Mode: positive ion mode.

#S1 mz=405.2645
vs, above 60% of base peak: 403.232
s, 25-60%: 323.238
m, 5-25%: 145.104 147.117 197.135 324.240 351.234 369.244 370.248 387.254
Composition C24H37O5+; not identified further. A better scan would help confirm this. Much of the strong signal is not assigned to this ion. Elutes at 3.0 min.

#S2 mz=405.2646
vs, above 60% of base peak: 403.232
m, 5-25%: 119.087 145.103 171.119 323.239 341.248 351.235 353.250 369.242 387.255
C24H37O5+; most likely C24H36O5 as [M+H]+. No structure assigned. Much of the strong signal is not assigned to this ion. Elutes at 3.0 min.

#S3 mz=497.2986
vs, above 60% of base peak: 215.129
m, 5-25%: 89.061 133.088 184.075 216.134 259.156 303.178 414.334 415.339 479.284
C23H45O11+; most likely C23H44O11 as [M+H]+. No structure assigned. Estimated probability 0.82. Elutes at 2.8 min.
Annotated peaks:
259.156 = C13H23O5+
215.129 = C11H19O4+
184.075 = C9H12O4+•
133.088 = C6H13O3+
89.061 = C4H9O2+
Candidates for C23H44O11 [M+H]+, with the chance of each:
O=C(CCCCCCCC(=O)OCCOCCOCCOCCO)OCCOCCOCCO (in silico) (0.08)
O=C(O)CCCCCCCC(=O)OCCOCCOCCOCCOCCOCCOCCO (in silico) (0.05)
not listed (0.87)

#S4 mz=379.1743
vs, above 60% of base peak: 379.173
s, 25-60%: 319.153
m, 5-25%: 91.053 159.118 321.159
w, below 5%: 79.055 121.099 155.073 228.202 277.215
Best ion formula, uncertain: C18H28NaO7+. Estimated probability 0.70. Elutes at 3.1 min.
Annotated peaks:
379.173 = C18H28NaO7+ (precursor)
319.153 = C16H24NaO5+ (C2H4O2 lost)
159.118 = C12H15+
79.055 = C6H7+

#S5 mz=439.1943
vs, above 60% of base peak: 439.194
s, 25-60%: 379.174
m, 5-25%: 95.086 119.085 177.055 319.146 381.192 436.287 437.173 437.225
Best ion formula, uncertain: C20H32NaO9+. Estimated probability 0.57. Elutes at 3.1 min.
Annotated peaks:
439.194 = C20H32NaO9+ (precursor)
379.174 = C18H28NaO7+ (C2H4O2 lost)
177.055 = C10H9O3+
119.085 = C9H11+
95.086 = C7H11+

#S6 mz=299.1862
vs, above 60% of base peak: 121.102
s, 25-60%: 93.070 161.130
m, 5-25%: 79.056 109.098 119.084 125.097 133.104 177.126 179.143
Best ion formula, uncertain: C16H27O5+. A better scan would help confirm this. Estimated probability 0.89. Elutes at 3.2 min.
Annotated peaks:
125.097 = C8H13O+
121.102 = C9H13+
93.070 = C7H9+
79.056 = C6H7+
Candidates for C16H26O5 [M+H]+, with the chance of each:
Artemether, COC1OC2OC3(C)CCC4C(C)CCC(C1C)C24OO3 (0.27)
COC1OC(OC(C)=O)C23OCCC2C(C)CCC3C1C (0.13)
CC(=O)OCCCC(=O)C1(C)CC(OC(C)=O)CC1(C)C (0.12)
not listed (0.48)

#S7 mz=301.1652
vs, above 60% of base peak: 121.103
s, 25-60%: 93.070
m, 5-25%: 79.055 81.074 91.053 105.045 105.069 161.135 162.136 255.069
Best ion formula, uncertain: C15H25O6+. A better scan would help confirm this. Estimated probability 0.89. Elutes at 3.2 min.
Annotated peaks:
161.135 = C12H17+
121.103 = C9H13+
93.070 = C7H9+
79.055 = C6H7+

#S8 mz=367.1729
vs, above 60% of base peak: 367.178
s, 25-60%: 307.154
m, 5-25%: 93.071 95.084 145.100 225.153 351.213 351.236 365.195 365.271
Best ion formula, uncertain: C17H28NaO7+. A better scan would help confirm this. Elutes at 3.1 min.

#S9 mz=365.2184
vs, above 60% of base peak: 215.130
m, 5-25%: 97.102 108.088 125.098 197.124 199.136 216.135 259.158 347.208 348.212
Best ion formula, uncertain: C17H33O8+. Estimated probability 0.59. Elutes at 2.8 min.
Annotated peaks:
347.208 = C17H31O7+ (H2O lost)
259.158 = C13H23O5+
215.130 = C11H19O4+
125.098 = C8H13O+
97.102 = C7H13+

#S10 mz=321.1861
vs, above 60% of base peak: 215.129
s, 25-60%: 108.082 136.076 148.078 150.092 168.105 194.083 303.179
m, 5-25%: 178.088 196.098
By mass alone: 108.082 C7H10N+. Elutes at 2.7 min.

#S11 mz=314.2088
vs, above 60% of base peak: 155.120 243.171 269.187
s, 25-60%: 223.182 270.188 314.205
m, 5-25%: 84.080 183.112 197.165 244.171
Precursor loses CH3NO to 269.187. By mass alone: 84.080 C5H10N+. Possible markers: 84.080 (lysine or pipecolate immonium). Elutes at 2.7 min.

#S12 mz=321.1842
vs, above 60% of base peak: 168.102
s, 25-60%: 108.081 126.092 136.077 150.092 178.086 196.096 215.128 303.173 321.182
C17H25N2O4+; most likely C17H24N2O4 as [M+H]+. No structure assigned. A better scan would help confirm this. Estimated probability 0.85. Elutes at 2.7 min.
Annotated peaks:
321.182 = C17H25N2O4+ (precursor)
303.173 = C17H23N2O3+ (H2O lost)
215.128 = C11H19O4+
178.086 = C10H12NO2+
168.102 = C9H14NO2+
150.092 = C9H12NO+
136.077 = C8H10NO+
126.092 = C7H12NO+
108.081 = C7H10N+

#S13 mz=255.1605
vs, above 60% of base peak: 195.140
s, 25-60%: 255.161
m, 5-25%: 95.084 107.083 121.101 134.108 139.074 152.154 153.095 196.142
Best ion formula, uncertain: C14H23O4+. Estimated probability 0.78. Elutes at 3.2 min.
Annotated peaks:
255.161 = C14H23O4+ (precursor)
195.140 = C12H19O2+ (C2H4O2 lost)
121.101 = C9H13+

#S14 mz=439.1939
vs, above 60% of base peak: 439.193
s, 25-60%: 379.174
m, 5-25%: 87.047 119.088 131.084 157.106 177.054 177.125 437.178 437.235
Best ion formula, uncertain: C20H32NaO9+. Estimated probability 0.61. Elutes at 3.2 min.
Annotated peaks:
439.193 = C20H32NaO9+ (precursor)
379.174 = C18H28NaO7+ (C2H4O2 lost)
177.125 = C10H18NaO+
177.054 = C8H10NaO3+

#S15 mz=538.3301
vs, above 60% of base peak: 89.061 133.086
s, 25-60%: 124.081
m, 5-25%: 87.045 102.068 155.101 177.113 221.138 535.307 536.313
By mass alone: 89.061 C4H9O2+, 87.045 C4H7O2+. Possible markers: 89.061 (polyethylene glycol unit). Elutes at 2.7 min.

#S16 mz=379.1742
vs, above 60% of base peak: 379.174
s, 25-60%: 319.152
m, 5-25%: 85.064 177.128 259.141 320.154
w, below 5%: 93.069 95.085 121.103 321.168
C18H28NaO7+; most likely C18H28O7 as [M+Na]+. No structure assigned. Likely class: Carboxylic acids and derivatives. A better scan would help confirm this. Estimated probability 0.92. Elutes at 3.1 min.
Annotated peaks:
379.174 = C18H28NaO7+ (precursor)
321.168 = C16H26NaO5+ (C2H2O2 lost)
319.152 = C16H24NaO5+ (C2H4O2 lost)
177.128 = C12H17O+
85.064 = C5H9O+

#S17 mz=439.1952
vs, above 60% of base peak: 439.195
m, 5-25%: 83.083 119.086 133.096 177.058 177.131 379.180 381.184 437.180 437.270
Composition C20H32NaO9+; not identified further. A better scan would help confirm this. Elutes at 3.1 min.

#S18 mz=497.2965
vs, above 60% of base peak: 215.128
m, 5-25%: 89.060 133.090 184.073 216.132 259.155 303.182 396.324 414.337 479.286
Best ion formula, uncertain: C23H45O11+. Estimated probability 0.67. Elutes at 2.8 min.
Annotated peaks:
479.286 = C23H43O10+ (H2O lost)
303.182 = C15H27O6+
259.155 = C13H23O5+
215.128 = C11H19O4+
184.073 = C9H12O4+•
89.060 = C4H9O2+
Candidates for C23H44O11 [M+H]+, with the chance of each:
O=C(O)CCCCCCCC(=O)OCCOCCOCCOCCOCCOCCOCCO (in silico) (0.13)
not listed (0.87)

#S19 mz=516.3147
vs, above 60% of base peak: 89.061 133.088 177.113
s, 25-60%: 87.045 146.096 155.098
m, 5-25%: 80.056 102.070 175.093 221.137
By mass alone: 133.088 C6H13O3+, 89.061 C4H9O2+, 87.045 C4H7O2+. Possible markers: 133.088 (polyethylene glycol unit), 89.061 (polyethylene glycol unit). Elutes at 2.7 min.

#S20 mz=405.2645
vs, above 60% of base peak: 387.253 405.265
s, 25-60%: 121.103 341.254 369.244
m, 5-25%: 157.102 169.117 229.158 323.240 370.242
Composition C24H37O5+; not identified further. Elutes at 3.2 min.

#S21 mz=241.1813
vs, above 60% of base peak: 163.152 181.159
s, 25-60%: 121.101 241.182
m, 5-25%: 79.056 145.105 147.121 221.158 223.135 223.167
Best ion formula, uncertain: C14H25O3+. Elutes at 3.0 min.

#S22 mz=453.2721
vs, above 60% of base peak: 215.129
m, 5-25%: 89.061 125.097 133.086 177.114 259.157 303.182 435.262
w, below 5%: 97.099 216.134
C21H41O10+; most likely C21H40O10 as [M+H]+. No structure assigned. Estimated probability 0.88. Elutes at 2.8 min.
Annotated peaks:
435.262 = C21H39O9+ (H2O lost)
303.182 = C15H27O6+
259.157 = C13H23O5+
215.129 = C11H19O4+
177.114 = C8H17O4+
133.086 = C6H13O3+
125.097 = C8H13O+
89.061 = C4H9O2+
Candidates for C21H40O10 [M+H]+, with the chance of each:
O=C(O)CCCCCCCC(=O)OCCOCCOCCOCCOCCOCCO (in silico) (0.20)
not listed (0.80)

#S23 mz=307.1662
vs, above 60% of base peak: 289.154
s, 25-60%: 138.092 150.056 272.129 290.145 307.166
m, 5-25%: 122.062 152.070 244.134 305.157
C16H23N2O4+; most likely C16H22N2O4 as [M+H]+. No structure assigned. Estimated probability 0.73. Elutes at 2.7 min.
Annotated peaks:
307.166 = C16H23N2O4+ (precursor)
289.154 = C16H21N2O3+ (H2O lost)
272.129 = C16H18NO3+ (H2O + NH3 lost)
244.134 = C15H18NO2+ (CH5NO2 lost)
150.056 = C8H8NO2+
138.092 = C8H12NO+
122.062 = C7H8NO+

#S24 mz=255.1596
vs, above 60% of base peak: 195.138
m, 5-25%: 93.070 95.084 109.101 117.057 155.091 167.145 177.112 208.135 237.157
Best ion formula, uncertain: C14H23O4+. A better scan would help confirm this. Elutes at 3.2 min.

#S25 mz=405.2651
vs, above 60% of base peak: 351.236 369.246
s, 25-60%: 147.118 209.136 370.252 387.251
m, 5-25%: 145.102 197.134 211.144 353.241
C24H37O5+; most likely C24H36O5 as [M+H]+. No structure assigned. Likely class: Steroids and steroid derivatives. Estimated probability 0.81. Elutes at 3.0 min.
Annotated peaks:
369.246 = C24H33O3+ (2 H2O lost)
351.236 = C24H31O2+ (3 H2O lost)
197.134 = C15H17+
147.118 = C11H15+
145.102 = C11H13+

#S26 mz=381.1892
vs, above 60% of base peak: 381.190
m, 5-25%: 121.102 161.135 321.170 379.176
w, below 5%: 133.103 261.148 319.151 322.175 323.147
Best ion formula, uncertain: C18H30NaO7+. Estimated probability 0.83. Elutes at 3.2 min.
Annotated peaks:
381.190 = C18H30NaO7+ (precursor)
323.147 = C15H24NaO6+ (C3H6O lost)
321.170 = C16H26NaO5+ (C2H4O2 lost)
319.151 = C16H24NaO5+ (C2H6O2 lost)
261.148 = C14H22NaO3+
133.103 = C10H13+
121.102 = C9H13+

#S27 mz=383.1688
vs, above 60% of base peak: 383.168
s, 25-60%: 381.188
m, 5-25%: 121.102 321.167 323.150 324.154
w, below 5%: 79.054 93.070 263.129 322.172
C17H28NaO8+; most likely C17H28O8 as [M+Na]+. No structure assigned. Likely class: Carboxylic acids and derivatives. Estimated probability 0.95. Elutes at 3.2 min.
Annotated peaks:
383.168 = C17H28NaO8+ (precursor)
321.167 = C16H26NaO5+ (CH2O3 lost)
121.102 = C9H13+
93.070 = C7H9+
79.054 = C6H7+
Candidates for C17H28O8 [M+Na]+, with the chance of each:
4,6,8-triacetyloxynonan-2-yl acetate, CC(=O)OC(C)CC(CC(CC(C)OC(C)=O)OC(C)=O)OC(C)=O (0.25)
[5-acetyloxy-3,3-bis(2-acetyloxyethyl)pentyl] acetate, CC(=O)OCCC(CCOC(C)=O)(CCOC(C)=O)CCOC(C)=O (0.23)
[(2R,3R,4R,5S)-3,4,5-triacetyloxynonan-2-yl] acetate, CCCCC(OC(C)=O)C(OC(C)=O)C(OC(C)=O)C(C)OC(C)=O (0.08)
not listed (0.44)

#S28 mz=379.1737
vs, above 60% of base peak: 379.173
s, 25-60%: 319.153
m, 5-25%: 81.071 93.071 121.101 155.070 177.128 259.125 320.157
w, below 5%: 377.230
Best ion formula, uncertain: C18H28NaO7+. Estimated probability 0.75. Elutes at 3.2 min.
Annotated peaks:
379.173 = C18H28NaO7+ (precursor)
319.153 = C16H24NaO5+ (C2H4O2 lost)
177.128 = C12H17O+
155.070 = C6H12NaO3+
93.071 = C7H9+
81.071 = C6H9+

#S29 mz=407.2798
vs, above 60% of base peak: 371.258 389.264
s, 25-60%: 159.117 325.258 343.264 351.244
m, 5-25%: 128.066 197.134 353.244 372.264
Composition C24H39O5+; not identified further. Elutes at 3.1 min.

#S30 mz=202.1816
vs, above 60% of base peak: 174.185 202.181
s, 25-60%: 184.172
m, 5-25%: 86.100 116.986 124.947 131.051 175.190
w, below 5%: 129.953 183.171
Composition C11H24NO2+; not identified further. A better scan would help confirm this. Elutes at 3.2 min.

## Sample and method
Organism or sample type: Homo sapiens
Instrument: maXis
This injection: material: feces (swab extract); method: RP C18 LC-MS/MS positive, maXis qTOF; extract: 90% ethanol
Data set: AMG 500 antibiotics 09222016
